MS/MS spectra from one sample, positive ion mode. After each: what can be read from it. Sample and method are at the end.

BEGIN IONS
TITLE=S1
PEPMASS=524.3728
104.089 6
152.047 7 C4H11NO3P+
184.074 100 C5H15NO4P+
185.075 14
301.139 5 C11H26O7P+
345.098 3
345.246 5
350.240 4
382.289 3
465.225 3
467.282 3
479.663 5
507.423 4
524.374 35 C26H55NO7P+ precursor
END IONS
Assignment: Tentative composition C26H55NO7P+. RT = 280 s

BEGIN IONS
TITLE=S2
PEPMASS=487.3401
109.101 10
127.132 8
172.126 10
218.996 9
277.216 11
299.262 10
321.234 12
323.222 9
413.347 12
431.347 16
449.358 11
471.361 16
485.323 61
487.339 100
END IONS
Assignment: Tentative composition C28H48NaO5+. This ion alone may not settle the call. RT = 297 s

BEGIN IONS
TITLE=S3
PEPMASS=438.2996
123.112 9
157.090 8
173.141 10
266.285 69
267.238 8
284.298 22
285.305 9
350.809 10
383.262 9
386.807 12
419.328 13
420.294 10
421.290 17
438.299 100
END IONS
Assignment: Tentative composition C21H45NO6P+. RT = 265 s

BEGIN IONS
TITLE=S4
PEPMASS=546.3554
104.106 21 C5H14NO+
173.875 4
184.072 66 C5H15NO4P+
208.025 4
339.292 6 C21H39O3+
359.082 5
363.722 4
444.930 4
478.200 5
485.269 17
528.340 7
529.349 8
544.356 9
546.357 100 C28H53NO7P+ precursor
END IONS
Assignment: Probably LPC 20:3, C28H52NO7P, as [M+H]+. RT = 263 s

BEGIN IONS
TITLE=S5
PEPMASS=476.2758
121.101 9 C9H13+
306.198 10
308.190 10
313.275 16 C19H37O3+ loss of C2H7NNaO4P
314.278 13
331.190 10
337.278 12
397.466 9
415.227 18
416.226 12
433.232 100 C19H39NaO7P+ loss of C2H5N
434.191 10
434.241 35
476.272 88 C21H44NNaO7P+ precursor
END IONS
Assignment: A weak lead: LPE 16:0, C21H44NO7P, [M+Na]+. RT = 259 s

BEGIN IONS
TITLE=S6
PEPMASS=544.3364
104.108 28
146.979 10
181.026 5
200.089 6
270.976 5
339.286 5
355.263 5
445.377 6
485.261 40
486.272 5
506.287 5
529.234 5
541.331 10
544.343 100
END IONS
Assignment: Losses from the precursor: C3H9N to 485.261. Small ions: 104.108 C5H14NO+. No confident formula. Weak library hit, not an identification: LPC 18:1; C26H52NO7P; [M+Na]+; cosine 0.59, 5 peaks. RT = 267 s

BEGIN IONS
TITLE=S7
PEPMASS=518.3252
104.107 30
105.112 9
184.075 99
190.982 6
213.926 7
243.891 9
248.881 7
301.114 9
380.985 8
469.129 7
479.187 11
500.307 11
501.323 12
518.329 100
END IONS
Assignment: Small ions: 104.107 C5H14NO+. Candidate ion formulas, none certain: C24H50NNaO7P+ (51% of fragment height). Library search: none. RT = 245 s

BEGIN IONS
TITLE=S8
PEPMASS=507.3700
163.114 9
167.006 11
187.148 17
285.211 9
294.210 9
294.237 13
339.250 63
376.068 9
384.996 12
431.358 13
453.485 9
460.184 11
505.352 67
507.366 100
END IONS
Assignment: Tentative composition C30H51O6+. This scan alone may not settle the call. RT = 300 s

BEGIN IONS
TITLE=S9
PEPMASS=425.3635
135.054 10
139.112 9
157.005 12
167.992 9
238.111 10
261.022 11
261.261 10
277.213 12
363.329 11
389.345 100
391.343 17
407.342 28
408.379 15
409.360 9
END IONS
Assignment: Tentative composition C26H49O4+. RT = 302 s

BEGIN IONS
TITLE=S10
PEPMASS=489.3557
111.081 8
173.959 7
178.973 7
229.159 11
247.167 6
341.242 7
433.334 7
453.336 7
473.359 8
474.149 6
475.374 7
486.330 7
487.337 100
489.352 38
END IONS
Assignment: Tentative composition C30H49O5+. This scan alone may not settle the call. RT = 295 s

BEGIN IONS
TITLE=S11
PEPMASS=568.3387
184.074 100 C5H15NO4P+
195.100 7
216.044 9
233.890 8
319.219 8
330.924 10
389.160 7
389.717 8
507.262 11
509.225 8
517.087 9
526.712 9
566.331 24
568.335 31
END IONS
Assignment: A weak lead: LPC 22:6, C30H50NO7P, [M+H]+. RT = 252 s

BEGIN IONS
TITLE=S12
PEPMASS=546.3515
104.107 18 C5H14NO+
184.072 6
186.973 7
218.024 9
221.081 6 C12H13O4+
346.269 6
383.292 6
437.031 8
484.208 9
487.279 68 C23H45NaO7P+ loss of C3H9N
488.278 16 C22H44NNaO7P+ loss of C4H10
491.106 6
543.326 9
546.354 100 C26H54NNaO7P+ precursor
END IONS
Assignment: Probably LPC 18:0, C26H54NO7P, as [M+Na]+. RT = 283 s

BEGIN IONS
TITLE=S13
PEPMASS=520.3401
184.074 100 C5H15NO4P+
185.075 5
520.341 28 C26H51NO7P+ precursor
END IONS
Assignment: Probably LPC 18:2, C26H50NO7P, as [M+H]+. RT = 251 s

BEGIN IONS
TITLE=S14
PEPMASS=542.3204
86.095 13
104.106 24 C5H14NO+
172.999 10
184.074 100
315.202 11
334.113 10
345.953 9
382.133 9
415.799 9
463.003 17
464.132 10
515.264 10
524.314 12 C26H48NNaO6P+ loss of H2O
542.323 62 C26H50NNaO7P+ precursor
END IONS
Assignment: Tentative composition C26H50NNaO7P+. RT = 246 s

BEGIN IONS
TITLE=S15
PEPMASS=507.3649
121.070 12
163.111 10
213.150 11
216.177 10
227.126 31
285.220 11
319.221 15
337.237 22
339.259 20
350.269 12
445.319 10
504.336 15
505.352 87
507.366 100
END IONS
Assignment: Tentative composition C30H51O6+. This scan alone may not settle the call. RT = 298 s

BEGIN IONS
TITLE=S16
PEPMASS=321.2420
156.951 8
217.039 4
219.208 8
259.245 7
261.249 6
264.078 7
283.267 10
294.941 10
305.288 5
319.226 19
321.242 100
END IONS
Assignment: The ion is C20H33O3+. This scan alone may not settle the call. RT = 287 s

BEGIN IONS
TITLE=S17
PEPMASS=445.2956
133.102 6 C10H13+
145.099 6
157.102 5 C12H13+
197.135 10
253.095 5
253.194 27 C19H25+ loss of C8H16O5
254.202 22 C19H26+•
271.204 100 C19H27O+ loss of C8H14O4
272.211 16
373.341 5
400.294 5
426.312 5
427.273 5
445.296 86 C27H41O5+ precursor
END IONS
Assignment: Ion C27H41O5+, likely [M+H]+ of C27H40O5; structure open. Class: Steroids and steroid derivatives. RT = 272 s.
Possible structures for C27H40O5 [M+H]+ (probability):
  28% CC12CCC3C(CC=C4CC(OC(=O)CCCCCCC(=O)O)CCC43C)C1CCC2=O
  72% not listed

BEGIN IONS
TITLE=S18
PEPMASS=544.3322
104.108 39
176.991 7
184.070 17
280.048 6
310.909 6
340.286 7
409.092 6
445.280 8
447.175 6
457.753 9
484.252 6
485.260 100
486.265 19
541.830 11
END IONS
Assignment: Losses from the precursor: C3H9N to 485.260. Small ions: 104.108 C5H14NO+. No confident formula. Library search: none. RT = 266 s

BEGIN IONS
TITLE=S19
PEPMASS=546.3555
86.095 3
104.109 14
125.000 5 C2H6O4P+
166.062 3
184.074 98 C5H15NO4P+
185.076 13
258.104 4
399.300 3
471.284 3
528.342 6 C28H51NO6P+ loss of H2O
529.352 6
544.285 4
544.349 4
546.354 100 C28H53NO7P+ precursor
END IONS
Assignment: A weak lead: LPC 20:3, C28H52NO7P, [M+H]+. RT = 261 s

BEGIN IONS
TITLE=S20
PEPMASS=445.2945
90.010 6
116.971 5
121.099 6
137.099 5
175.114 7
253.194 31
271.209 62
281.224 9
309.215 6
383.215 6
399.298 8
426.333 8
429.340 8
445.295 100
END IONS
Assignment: Tentative composition C27H41O5+. RT = 271 s

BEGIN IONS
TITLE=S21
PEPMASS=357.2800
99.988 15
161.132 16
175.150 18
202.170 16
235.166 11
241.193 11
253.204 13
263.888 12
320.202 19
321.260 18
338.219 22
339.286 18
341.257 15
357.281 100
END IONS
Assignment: The ion is C24H37O2+. This scan alone may not settle the call. RT = 246 s

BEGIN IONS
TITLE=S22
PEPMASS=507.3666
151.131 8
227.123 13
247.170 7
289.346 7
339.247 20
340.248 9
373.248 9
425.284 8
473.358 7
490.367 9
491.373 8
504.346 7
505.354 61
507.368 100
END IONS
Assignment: Tentative composition C30H51O6+. This scan alone may not settle the call. RT = 298 s

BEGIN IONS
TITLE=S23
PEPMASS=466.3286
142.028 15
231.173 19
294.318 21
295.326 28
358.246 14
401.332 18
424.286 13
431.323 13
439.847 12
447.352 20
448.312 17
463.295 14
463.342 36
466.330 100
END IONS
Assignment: Tentative composition C23H49NO6P+. This scan alone may not settle the call. RT = 287 s

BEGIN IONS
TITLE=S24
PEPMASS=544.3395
104.107 36 C5H14NO+
105.112 2
146.982 3
166.062 2
184.073 72 C5H15NO4P+
185.077 3
483.248 20
484.253 5
526.334 8
527.336 3
542.324 23
544.341 100 C28H51NO7P+ precursor
END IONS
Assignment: Probably LPC 20:4, C28H50NO7P, as [M+H]+. RT = 254 s

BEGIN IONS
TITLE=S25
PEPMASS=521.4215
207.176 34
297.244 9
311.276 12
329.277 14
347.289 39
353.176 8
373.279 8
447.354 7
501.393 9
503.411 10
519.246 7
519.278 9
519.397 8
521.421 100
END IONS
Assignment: Tentative composition C32H57O5+. This scan alone may not settle the call. RT = 295 s

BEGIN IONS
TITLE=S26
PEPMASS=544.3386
86.099 3
104.107 5 C5H14NO+
146.984 2
184.073 100 C5H15NO4P+
185.075 6
327.736 3
337.270 4
338.289 4
359.254 4
425.721 2
483.245 3
484.251 5
542.320 17
544.343 29 C28H51NO7P+ precursor
END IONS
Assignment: A weak lead: LPC 20:4, C28H50NO7P, [M+H]+. This scan alone may not settle the call. RT = 251 s

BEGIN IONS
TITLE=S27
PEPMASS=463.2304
141.017 13
150.067 9
154.860 8
159.030 8 C6H7O5+
191.105 46
192.097 9
205.122 41 C13H17O2+
206.137 10
217.123 8 C14H17O2+
269.199 11
272.212 9
287.199 100 C19H27O2+ loss of C6H8O6
341.213 9 C22H29O3+ loss of C3H6O5
427.223 14
END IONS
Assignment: Tentative composition C25H35O8+. This scan alone may not settle the call. RT = 248 s

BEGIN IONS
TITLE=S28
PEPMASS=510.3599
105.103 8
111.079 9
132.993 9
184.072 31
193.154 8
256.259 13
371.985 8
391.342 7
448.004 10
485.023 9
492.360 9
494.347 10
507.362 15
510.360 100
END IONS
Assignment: Small ions: 105.103 C4H13N2O+. No confident formula. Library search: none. RT = 269 s

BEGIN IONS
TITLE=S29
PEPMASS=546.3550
104.107 40 C5H14NO+
139.150 7
146.982 10 C2H5NaO4P+
196.969 8
335.960 7
363.911 7
417.980 8
429.724 7
473.427 8
487.243 14
487.281 72 C23H45NaO7P+ loss of C3H9N
488.275 22 C22H44NNaO7P+ loss of C4H10
492.284 8
546.351 100 C26H54NNaO7P+ precursor
END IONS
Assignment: Probably LPC 18:0, C26H54NO7P, as [M+Na]+. RT = 282 s

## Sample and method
Species: Homo sapiens
Mass spectrometer: maXis
Title: DrugMetabolism
Tags: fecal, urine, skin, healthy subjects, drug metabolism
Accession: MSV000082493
